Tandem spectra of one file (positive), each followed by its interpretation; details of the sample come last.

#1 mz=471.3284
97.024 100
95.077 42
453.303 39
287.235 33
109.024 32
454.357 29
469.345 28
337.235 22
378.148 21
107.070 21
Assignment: Not annotated. Elutes at 26.1 min.

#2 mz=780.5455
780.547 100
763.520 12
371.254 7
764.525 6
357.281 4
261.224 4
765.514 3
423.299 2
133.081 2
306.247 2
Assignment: Losses from the precursor: NH3 to 763.520. Elutes at 26.2 min.

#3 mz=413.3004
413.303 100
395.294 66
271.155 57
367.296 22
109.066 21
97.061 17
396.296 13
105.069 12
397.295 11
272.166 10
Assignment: Losses from the precursor: CH2O2 to 367.296. Fragments with one fitting formula: 109.066 C7H9O+. Elutes at 26.5 min.

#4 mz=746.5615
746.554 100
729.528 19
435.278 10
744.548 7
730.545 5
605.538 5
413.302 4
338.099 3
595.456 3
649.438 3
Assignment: Losses from the precursor: NH3 to 729.528, C2H8NO4P to 605.538. Elutes at 26.6 min.

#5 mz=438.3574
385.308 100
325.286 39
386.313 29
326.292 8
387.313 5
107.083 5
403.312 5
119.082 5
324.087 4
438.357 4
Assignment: Ion C26H48NO4+, likely [M+NH4]+ of C26H44O4; structure open. Likely class: Steroids and steroid derivatives. Estimated probability 0.89. Elutes at 26.8 min.
Peaks: m/z 107.083 C8H11+; m/z 325.286 C24H37+ (C2H11NO4 lost); m/z 385.308 C26H41O2+ (2 H2O + NH3 lost); m/z 438.357 C26H48NO4+ precursor

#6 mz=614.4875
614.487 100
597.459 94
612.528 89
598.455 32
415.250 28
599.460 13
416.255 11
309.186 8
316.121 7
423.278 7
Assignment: Losses from the precursor: NH3 to 597.459. Elutes at 26.9 min.

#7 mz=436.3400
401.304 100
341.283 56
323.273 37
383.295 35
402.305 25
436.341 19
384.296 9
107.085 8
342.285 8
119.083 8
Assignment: Best ion formula, uncertain: C26H46NO4+. Estimated probability 0.63. Elutes at 27.1 min.
Peaks: m/z 107.085 C8H11+; m/z 119.083 C9H11+; m/z 323.273 C24H35+ (C2H11NO4 lost); m/z 341.283 C24H37O+ (C2H9NO3 lost); m/z 383.295 C26H39O2+ (2 H2O + NH3 lost); m/z 401.304 C26H41O3+ (H2O + NH3 lost); m/z 436.341 C26H46NO4+ precursor

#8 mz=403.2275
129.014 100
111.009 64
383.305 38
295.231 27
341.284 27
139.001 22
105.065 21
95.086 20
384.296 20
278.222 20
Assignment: Fragments with one fitting formula: 95.086 C7H11+. Elutes at 27.1 min.

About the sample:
Species: Bacteria (unidentified marine isolate)
Acquired on: micrOTOF-Q II
Medium: A1 liquid medium
Insecticidal activity class: C
Material: bacterial culture extract
Extract: ethyl acetate
Method: C18 reverse phase, ESI positive, micrOTOF-Q II
Data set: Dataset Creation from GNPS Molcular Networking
Keywords: Marine, Bacteria
